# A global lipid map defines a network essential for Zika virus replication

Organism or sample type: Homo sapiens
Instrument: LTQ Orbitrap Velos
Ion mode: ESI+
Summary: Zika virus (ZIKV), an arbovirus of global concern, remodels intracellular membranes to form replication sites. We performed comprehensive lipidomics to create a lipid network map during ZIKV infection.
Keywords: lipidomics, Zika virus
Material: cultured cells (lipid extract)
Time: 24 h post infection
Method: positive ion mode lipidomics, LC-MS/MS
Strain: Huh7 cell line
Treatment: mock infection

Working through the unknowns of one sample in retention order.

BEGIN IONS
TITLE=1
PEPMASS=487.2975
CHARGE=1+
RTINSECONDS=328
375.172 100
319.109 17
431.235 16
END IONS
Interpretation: [M+H]+ of C29H43O4P; best candidate, uncertain: CC(C)(C)c1cc2c(c(C(C)(C)C)c1)OP(=O)(O)Oc1c(cc(C(C)(C)C)cc1C(C)(C)C)C2. Estimated probability 0.54.
Candidates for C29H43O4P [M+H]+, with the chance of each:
  CC(C)(C)c1cc2c(c(C(C)(C)C)c1)OP(=O)(O)Oc1c(cc(C(C)(C)C)cc1C(C)(C)C)C2 0.54
  CC(C)(C)c1ccc2c(C(C)(C)C)c1Cc1c(C(C)(C)C)ccc(c1C(C)(C)C)OP(=O)(O)O2 0.04
  COP1(=O)Oc2c(cc(C(C)(C)C)cc2C(C)(C)C)-c2cc(C(C)(C)C)cc(C(C)(C)C)c2O1 0.04
  CC(C)(C)c1cc2c(c(C(C)(C)C)c1)Cc1c(cc(C(C)(C)C)cc1C(C)(C)C)OP(=O)(O)O2 0.04
  other 0.34
Assigned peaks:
  431.235: C25H36O4P+
  375.172: C21H28O4P+
  319.109: C17H20O4P+

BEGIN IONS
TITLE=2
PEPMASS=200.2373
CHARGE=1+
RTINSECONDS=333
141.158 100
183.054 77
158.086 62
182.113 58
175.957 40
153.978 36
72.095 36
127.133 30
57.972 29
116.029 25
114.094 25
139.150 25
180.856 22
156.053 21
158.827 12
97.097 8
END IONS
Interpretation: Best ion formula, uncertain: C13H30N+. Much of the strong signal is not assigned to this ion.

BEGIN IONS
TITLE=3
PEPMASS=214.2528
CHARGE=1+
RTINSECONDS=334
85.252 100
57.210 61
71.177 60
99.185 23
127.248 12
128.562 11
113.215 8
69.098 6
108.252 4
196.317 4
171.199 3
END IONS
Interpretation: Best ion formula, uncertain: C14H32N+. A better scan would help confirm this. Much of the strong signal is not assigned to this ion.

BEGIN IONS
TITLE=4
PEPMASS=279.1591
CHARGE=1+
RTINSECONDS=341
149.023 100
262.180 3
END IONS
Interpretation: Ion C16H23O4+, likely [M+H]+ of C16H22O4; structure open. Class: Benzene and substituted derivatives. Estimated probability 0.77.
Candidates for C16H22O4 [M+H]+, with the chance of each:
  Dibutyl phthalate, CCCCOC(=O)c1ccccc1C(=O)OCCCC 0.27
  Diisobutyl phthalate, CC(C)COC(=O)c1ccccc1C(=O)OCC(C)C 0.07
  Octyl hydrogen phthalate, CCCCCCCCOC(=O)c1ccccc1C(=O)O 0.06
  other 0.60
Assigned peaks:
  149.023: C8H5O3+

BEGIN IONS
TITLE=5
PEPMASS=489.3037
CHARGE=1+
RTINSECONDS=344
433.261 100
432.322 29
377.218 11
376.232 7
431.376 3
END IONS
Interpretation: Best ion formula, uncertain: C29H44O4P+. What was isolated is the M+2 isotope of that ion.

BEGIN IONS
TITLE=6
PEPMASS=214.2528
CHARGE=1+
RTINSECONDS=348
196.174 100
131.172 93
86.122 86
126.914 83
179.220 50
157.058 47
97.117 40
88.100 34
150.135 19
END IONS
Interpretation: Best ion formula, uncertain: C14H32N+. Much of the strong signal is not assigned to this ion.

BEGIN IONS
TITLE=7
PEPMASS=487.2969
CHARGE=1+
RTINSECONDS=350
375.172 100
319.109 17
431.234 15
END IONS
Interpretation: [M+H]+ of C29H43O4P; best candidate, uncertain: CC(C)(C)c1cc2c(c(C(C)(C)C)c1)OP(=O)(O)Oc1c(cc(C(C)(C)C)cc1C(C)(C)C)C2. Class: Organic phosphoric acids and derivatives. Estimated probability 0.53.
Candidates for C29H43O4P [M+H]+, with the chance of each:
  CC(C)(C)c1cc2c(c(C(C)(C)C)c1)OP(=O)(O)Oc1c(cc(C(C)(C)C)cc1C(C)(C)C)C2 0.53
  CC(C)(C)c1ccc2c(C(C)(C)C)c1Cc1c(C(C)(C)C)ccc(c1C(C)(C)C)OP(=O)(O)O2 0.04
  COP1(=O)Oc2c(cc(C(C)(C)C)cc2C(C)(C)C)-c2cc(C(C)(C)C)cc(C(C)(C)C)c2O1 0.04
  CC(C)(C)c1cc2c(c(C(C)(C)C)c1)Cc1c(cc(C(C)(C)C)cc1C(C)(C)C)OP(=O)(O)O2 0.04
  other 0.35
Assigned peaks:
  431.234: C25H36O4P+
  375.172: C21H28O4P+
  319.109: C17H20O4P+

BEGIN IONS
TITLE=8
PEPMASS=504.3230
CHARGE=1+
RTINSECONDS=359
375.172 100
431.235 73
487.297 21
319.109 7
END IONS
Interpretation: Best ion formula, uncertain: C29H47NO4P+. Estimated probability 0.59.
Candidates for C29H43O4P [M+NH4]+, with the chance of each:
  CC(C)(C)c1cc2c(c(C(C)(C)C)c1)OP(=O)(O)Oc1c(cc(C(C)(C)C)cc1C(C)(C)C)C2 0.47
  other 0.53
Assigned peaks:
  487.297: C29H44O4P+
  431.235: C25H36O4P+
  375.172: C21H28O4P+
  319.109: C17H20O4P+

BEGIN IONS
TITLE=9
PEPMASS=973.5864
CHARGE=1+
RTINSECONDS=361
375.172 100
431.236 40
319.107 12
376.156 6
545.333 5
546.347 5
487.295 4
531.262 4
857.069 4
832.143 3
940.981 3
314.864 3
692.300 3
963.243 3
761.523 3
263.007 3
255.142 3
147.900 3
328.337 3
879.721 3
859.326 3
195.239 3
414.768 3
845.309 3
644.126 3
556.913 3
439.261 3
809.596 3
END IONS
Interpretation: Best ion formula, uncertain: C58H87O8P2+. Estimated probability 0.83.
Candidates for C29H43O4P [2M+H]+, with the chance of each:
  CC(C)(C)c1cc2c(c(C(C)(C)C)c1)OP(=O)(O)Oc1c(cc(C(C)(C)C)cc1C(C)(C)C)C2 0.30
  other 0.70
Assigned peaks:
  375.172: C21H28O4P+
  319.107: C10H25O7P2+

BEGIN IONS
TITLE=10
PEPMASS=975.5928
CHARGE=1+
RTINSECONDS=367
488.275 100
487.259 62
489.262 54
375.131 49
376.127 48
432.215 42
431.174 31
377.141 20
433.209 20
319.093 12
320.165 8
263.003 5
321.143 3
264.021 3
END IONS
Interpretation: Best ion formula, uncertain: C58H87O8P2+. What was isolated is the M+2 isotope of that ion. Estimated probability 0.72.

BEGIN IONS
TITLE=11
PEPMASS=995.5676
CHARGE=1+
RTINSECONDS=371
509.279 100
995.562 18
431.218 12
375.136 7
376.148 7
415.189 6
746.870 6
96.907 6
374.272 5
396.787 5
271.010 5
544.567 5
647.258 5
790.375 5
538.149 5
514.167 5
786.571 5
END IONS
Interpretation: Ion C58H86NaO8P2+, likely [2M+Na]+ of C29H43O4P; structure open. Another ion of the same compound would help confirm this. Estimated probability 0.83.
Assigned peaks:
  995.562: C58H86NaO8P2+ precursor
  271.010: C5H14NaO7P2+

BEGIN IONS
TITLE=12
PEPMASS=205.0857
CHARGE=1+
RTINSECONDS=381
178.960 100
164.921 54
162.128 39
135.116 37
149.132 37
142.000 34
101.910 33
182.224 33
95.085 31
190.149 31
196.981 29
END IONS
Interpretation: Reads as inorganic or metal-containing ion. A better scan would help confirm this. Estimated probability 0.78.

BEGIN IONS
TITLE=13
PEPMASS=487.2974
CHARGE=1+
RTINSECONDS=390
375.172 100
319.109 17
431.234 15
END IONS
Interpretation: [M+H]+ of C29H43O4P; best candidate, uncertain: CC(C)(C)c1cc2c(c(C(C)(C)C)c1)OP(=O)(O)Oc1c(cc(C(C)(C)C)cc1C(C)(C)C)C2. Class: Organic phosphoric acids and derivatives. Estimated probability 0.54.
Candidates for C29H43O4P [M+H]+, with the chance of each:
  CC(C)(C)c1cc2c(c(C(C)(C)C)c1)OP(=O)(O)Oc1c(cc(C(C)(C)C)cc1C(C)(C)C)C2 0.54
  CC(C)(C)c1ccc2c(C(C)(C)C)c1Cc1c(C(C)(C)C)ccc(c1C(C)(C)C)OP(=O)(O)O2 0.04
  COP1(=O)Oc2c(cc(C(C)(C)C)cc2C(C)(C)C)-c2cc(C(C)(C)C)cc(C(C)(C)C)c2O1 0.04
  CC(C)(C)c1cc2c(c(C(C)(C)C)c1)Cc1c(cc(C(C)(C)C)cc1C(C)(C)C)OP(=O)(O)O2 0.04
  other 0.34
Assigned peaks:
  431.234: C25H36O4P+
  375.172: C21H28O4P+
  319.109: C17H20O4P+

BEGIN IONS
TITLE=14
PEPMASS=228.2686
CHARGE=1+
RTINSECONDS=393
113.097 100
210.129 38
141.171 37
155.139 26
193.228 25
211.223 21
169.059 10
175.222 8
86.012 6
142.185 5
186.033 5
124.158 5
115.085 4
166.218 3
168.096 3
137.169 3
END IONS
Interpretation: Best ion formula, uncertain: C15H34N+. A better scan would help confirm this. Much of the strong signal is not assigned to this ion.

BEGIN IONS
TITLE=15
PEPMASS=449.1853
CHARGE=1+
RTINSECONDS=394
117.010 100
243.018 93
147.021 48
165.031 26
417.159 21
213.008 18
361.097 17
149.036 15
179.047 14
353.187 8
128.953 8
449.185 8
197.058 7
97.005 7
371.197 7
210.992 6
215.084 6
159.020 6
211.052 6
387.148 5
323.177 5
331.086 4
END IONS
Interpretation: Best ion formula, uncertain: C20H35O7P2+. Estimated probability 0.58.
Assigned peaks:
  449.185: C20H35O7P2+ precursor
  417.159: C19H31O6P2+
  387.148: C18H29O5P2+
  361.097: C15H23O6P2+
  353.187: C19H30O4P+
  331.086: C14H21O5P2+
  323.177: C18H28O3P+
  243.018: C6H13O6P2+
  215.084: C10H16O3P+
  213.008: C5H11O5P2+
  211.052: C10H12O3P+
  210.992: C5H9O5P2+
  179.047: C6H12O4P+
  165.031: C5H10O4P+
  159.020: C6H8O3P+
  149.036: C5H10O3P+
  147.021: C5H8O3P+
  97.005: CH6O3P+

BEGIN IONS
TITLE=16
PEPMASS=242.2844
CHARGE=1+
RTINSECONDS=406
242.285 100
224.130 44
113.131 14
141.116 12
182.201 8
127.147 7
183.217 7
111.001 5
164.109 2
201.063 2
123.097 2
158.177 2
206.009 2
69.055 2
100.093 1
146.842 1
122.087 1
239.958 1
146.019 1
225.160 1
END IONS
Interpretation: Best ion formula, uncertain: C16H36N+. A better scan would help confirm this.

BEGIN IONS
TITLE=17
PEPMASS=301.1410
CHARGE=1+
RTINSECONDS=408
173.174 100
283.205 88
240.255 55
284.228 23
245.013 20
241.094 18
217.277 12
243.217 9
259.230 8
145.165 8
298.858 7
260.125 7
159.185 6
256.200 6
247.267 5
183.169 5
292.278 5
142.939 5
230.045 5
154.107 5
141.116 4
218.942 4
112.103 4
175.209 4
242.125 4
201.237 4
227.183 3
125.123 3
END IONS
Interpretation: Best ion formula, uncertain: C16H22NaO4+. A better scan would help confirm this.

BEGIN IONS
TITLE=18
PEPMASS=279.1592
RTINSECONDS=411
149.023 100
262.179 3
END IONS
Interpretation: Ion C16H23O4+, likely [M+H]+ of C16H22O4; structure open. Class: Benzene and substituted derivatives. Estimated probability 0.86.
Candidates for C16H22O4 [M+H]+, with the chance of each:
  Dibutyl phthalate, CCCCOC(=O)c1ccccc1C(=O)OCCCC 0.32
  Octyl hydrogen phthalate, CCCCCCCCOC(=O)c1ccccc1C(=O)O 0.07
  Diisobutyl phthalate, CC(C)COC(=O)c1ccccc1C(=O)OCC(C)C 0.07
  Butyl isobutyl phthalate, CCCCOC(=O)c1ccccc1C(=O)OCC(C)C 0.04
  other 0.50
Assigned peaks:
  149.023: C8H5O3+

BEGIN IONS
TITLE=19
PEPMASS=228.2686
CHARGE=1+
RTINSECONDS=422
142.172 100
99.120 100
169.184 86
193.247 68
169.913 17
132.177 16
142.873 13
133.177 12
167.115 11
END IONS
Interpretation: Best ion formula, uncertain: C15H34N+.
